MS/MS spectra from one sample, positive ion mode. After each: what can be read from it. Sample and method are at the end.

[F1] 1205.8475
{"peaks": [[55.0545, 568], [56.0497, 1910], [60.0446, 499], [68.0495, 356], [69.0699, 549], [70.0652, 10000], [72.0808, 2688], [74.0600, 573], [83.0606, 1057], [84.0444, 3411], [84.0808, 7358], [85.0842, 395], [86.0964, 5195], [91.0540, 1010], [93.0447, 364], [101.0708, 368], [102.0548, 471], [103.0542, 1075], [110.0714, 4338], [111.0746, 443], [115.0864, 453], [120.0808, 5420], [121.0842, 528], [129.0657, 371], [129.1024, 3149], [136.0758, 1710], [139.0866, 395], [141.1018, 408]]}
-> Small ions: 136.0758 C8H10NO+, 129.1024 C6H13N2O+, 120.0808 C8H10N+, 110.0714 C5H8N3+, 103.0542 C8H7+, 91.0540 C7H7+, 86.0964 C5H12N+, 84.0808 C5H10N+, 84.0444 C4H6NO+, 83.0606 C4H7N2+, 74.0600 C3H8NO+, 72.0808 C4H10N+, 70.0652 C4H8N+, 69.0699 C5H9+, 56.0497 C3H6N+, 55.0545 C4H7+. It comes off at 298 s.

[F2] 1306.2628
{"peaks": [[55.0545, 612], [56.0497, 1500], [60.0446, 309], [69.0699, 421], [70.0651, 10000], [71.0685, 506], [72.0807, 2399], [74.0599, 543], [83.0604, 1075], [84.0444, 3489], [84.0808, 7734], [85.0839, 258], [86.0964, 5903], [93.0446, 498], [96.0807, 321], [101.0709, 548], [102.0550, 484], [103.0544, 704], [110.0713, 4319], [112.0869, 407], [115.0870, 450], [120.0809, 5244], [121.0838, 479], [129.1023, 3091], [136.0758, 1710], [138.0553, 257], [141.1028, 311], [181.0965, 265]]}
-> Small ions: 136.0758 C8H10NO+, 129.1023 C6H13N2O+, 120.0809 C8H10N+, 110.0713 C5H8N3+, 103.0544 C8H7+, 101.0709 C4H9N2O+, 86.0964 C5H12N+, 84.0808 C5H10N+, 84.0444 C4H6NO+, 83.0604 C4H7N2+, 74.0599 C3H8NO+, 72.0807 C4H10N+, 70.0651 C4H8N+, 56.0497 C3H6N+, 55.0545 C4H7+. It comes off at 301 s.

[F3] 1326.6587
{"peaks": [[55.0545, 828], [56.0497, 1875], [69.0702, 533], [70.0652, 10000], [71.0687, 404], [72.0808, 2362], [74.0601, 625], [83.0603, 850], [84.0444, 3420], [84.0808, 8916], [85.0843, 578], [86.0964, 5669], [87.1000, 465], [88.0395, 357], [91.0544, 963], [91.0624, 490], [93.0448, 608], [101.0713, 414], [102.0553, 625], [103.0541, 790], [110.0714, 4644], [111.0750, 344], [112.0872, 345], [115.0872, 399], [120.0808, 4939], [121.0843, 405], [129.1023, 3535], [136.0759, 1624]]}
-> Small ions: 136.0759 C8H10NO+, 129.1023 C6H13N2O+, 120.0808 C8H10N+, 110.0714 C5H8N3+, 103.0541 C8H7+, 102.0553 C4H8NO2+, 93.0448 C5H5N2+, 91.0544 C7H7+, 86.0964 C5H12N+, 84.0808 C5H10N+, 84.0444 C4H6NO+, 83.0603 C4H7N2+, 74.0601 C3H8NO+, 72.0808 C4H10N+, 70.0652 C4H8N+, 69.0702 C5H9+, 56.0497 C3H6N+, 55.0545 C4H7+. It comes off at 298 s.

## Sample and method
Source: Mus musculus
MS platform: Q Exactive
Run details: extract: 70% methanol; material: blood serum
Study: BAAT knockout mouse metabolome
